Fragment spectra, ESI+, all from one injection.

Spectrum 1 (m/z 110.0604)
110.0602 999 C6H8NO+ precursor
82.0656 118 C5H8N+
84.0154 82
67.0549 80 C5H7+
87.0045 77
55.0550 69 C4H7+
88.0046 65
83.0497 64 C5H7O+
81.0340 57 C5H5O+
68.0501 56 C4H6N+
What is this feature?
Ion formula probably C6H8NO+. This scan alone may not settle the call. Confidence 0.72. RT = 1.5 min

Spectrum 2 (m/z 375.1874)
86.0969 999 C5H12N+
70.0657 799 C4H8N+
72.0814 760 C4H10N+
84.0813 679 C5H10N+
84.0447 641 C4H6NO+
102.0552 326 C4H8NO2+
120.0806 320 C8H10N+
132.1019 290 C6H14NO2+
129.1021 236 C6H13N2O+
101.0712 199 C4H9N2O+
Which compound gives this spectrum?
Likely formula C15H26N4O7 ([M+H]+, ion C15H27N4O7+). Confidence 0.77. RT = 1.5 min.
Structure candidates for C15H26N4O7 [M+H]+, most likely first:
  Gln-Asp-Ile, CCC(C)C(NC(=O)C(CC(=O)O)NC(=O)C(N)CCC(N)=O)C(=O)O: 0.07
  Asn-Glu-Ile, CCC(C)C(NC(=O)C(CCC(=O)O)NC(=O)C(N)CC(N)=O)C(=O)O: 0.03
  something else: 0.90

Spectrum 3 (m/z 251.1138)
137.0457 999 C5H5N4O+
251.1135 361 C11H15N4O3+ precursor
120.0809 152 C8H10N+
69.0705 101 C5H9+
97.0652 78 C6H9O+
208.9837 75
136.0617 74
81.0703 50 C6H9+
138.0496 50
206.9813 47
Annotation?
Likely formula C11H14N4O3 ([M+H]+, ion C11H15N4O3+). Confidence 0.71. RT = 1.4 min

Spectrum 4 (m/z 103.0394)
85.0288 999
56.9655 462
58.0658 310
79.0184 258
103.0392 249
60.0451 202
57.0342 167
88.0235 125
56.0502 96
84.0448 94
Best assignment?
Likely formula C4H6O3 ([M+H]+, ion C4H7O3+). RT = 1.5 min

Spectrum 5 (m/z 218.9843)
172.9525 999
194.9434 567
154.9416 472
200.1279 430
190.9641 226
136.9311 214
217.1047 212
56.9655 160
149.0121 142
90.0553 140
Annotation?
Reads as inorganic or metal-containing ion. This scan alone may not settle the call. Confidence 0.78. RT = 1.4 min

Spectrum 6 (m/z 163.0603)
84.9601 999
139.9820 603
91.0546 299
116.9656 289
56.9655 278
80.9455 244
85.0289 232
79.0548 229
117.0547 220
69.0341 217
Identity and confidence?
Ion formula probably C6H11O5+. Some main peaks are unassigned, so the spectrum may be mixed. RT = 1.5 min

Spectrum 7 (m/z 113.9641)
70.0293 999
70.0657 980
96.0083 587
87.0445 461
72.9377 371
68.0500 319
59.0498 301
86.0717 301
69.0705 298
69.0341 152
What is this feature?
Likely iron adduct ion: FeC2H4NO+. This scan alone may not settle the call. Confidence 0.94. RT = 1.5 min

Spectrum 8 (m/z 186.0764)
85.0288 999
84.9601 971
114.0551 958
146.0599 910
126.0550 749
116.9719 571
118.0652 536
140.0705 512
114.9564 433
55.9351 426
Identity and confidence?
Ion formula probably C8H12NO4+. RT = 1.5 min

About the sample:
Species: Mus musculus
Mass spectrometer: Q Exactive Plus
Sample metadata: treatment: uninfected, no treatment; time: 17 days after infection; method: C8 column, positive mode, Q Exactive Plus; material: oesophagus; strain: C3H/HeJ; health: healthy
Title: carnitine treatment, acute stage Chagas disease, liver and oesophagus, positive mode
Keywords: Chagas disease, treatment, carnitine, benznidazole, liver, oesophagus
